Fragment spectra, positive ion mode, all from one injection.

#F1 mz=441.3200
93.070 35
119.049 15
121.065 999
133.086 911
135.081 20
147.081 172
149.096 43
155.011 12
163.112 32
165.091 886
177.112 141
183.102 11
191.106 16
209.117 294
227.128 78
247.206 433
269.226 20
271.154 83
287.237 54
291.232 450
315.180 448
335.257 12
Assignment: [M+H]+ of C25H44O6; a weak lead is CCCCCCCCCc1ccc(OCCOCCOCCOCCOCCO)cc1 or something close to it. (p = 0.52). Eluted at 17.0 min.
Chance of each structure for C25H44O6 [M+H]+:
  0.21 CCCCCCCCCc1ccc(OCCOCCOCCOCCOCCO)cc1
  0.09 CCCCCCC(C)(C)c1ccc(OCCOCCOCCOCCOCCO)cc1
  0.04 CCC(C)CCC(CC)c1ccc(OCCOCCOCCOCCOCCO)cc1
  0.66 something else

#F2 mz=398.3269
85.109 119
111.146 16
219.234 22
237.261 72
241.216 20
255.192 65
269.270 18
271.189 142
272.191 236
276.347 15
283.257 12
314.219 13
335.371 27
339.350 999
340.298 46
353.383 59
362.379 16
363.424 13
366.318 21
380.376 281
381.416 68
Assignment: The ion is C23H44NO4+. A better scan would help confirm this. Eluted at 17.0 min.

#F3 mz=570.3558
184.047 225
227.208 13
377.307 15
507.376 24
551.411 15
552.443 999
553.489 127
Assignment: The ion is C30H53NO7P+. A better scan would help confirm this. Much of the strong signal is not assigned to this ion. Eluted at 17.1 min.

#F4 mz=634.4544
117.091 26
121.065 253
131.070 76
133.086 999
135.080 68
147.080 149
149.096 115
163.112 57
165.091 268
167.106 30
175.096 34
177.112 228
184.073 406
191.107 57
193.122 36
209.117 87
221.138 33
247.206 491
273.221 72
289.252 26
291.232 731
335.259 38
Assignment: Tentative formulas, best first: C33H64NO10+ (100% of fragment height). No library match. Eluted at 17.1 min.

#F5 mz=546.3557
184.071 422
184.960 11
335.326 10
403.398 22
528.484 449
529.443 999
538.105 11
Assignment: Best ion formula, uncertain: C28H53NO7P+. Much of the strong signal is not assigned to this ion. Eluted at 17.2 min.

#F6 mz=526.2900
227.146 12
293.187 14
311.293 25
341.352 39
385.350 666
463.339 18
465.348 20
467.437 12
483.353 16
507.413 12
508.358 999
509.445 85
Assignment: Best ion formula, uncertain: C27H45NO7P+. A better scan would help confirm this. Much of the strong signal is not assigned to this ion. Eluted at 17.2 min.

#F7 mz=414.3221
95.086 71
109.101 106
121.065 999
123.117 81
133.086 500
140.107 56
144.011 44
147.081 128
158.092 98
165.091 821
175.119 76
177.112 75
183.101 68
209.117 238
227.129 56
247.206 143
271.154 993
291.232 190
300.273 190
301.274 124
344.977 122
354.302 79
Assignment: Best ion formula, uncertain: C23H44NO5+. A better scan would help confirm this. (p = 0.61). Eluted at 17.2 min.

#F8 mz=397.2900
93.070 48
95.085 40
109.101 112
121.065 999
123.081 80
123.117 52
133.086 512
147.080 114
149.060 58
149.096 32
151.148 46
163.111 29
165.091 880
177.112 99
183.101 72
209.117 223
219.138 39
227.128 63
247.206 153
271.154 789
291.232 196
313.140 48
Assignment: Fragments with one fitting formula: 123.117 C9H15+, 109.101 C8H13+. Formula: undetermined. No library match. Eluted at 17.3 min.

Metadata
Organism: Mus musculus; MERS coronavirus
Acquired on: LTQ Orbitrap Velos
Study design: Lipidomics of lungs from hDPP4 transgenic mice infected with mouse-adapted icMERS-CoV at two doses, compared with mock-infected controls, sampled on days 2, 4 and 7. The study is part of a multi-omics compendium of host responses to viral infection.
Strain: C57BL/6J-hDPP4
Method: lipidomics LC-MS/MS positive mode, LTQ Orbitrap Velos, HSS T3
Material: lung
Dose: 5x10^4 pfu
Treatment: icMERS-CoV MA1 infection, 5x10^4 pfu
Time: day 2
Dataset: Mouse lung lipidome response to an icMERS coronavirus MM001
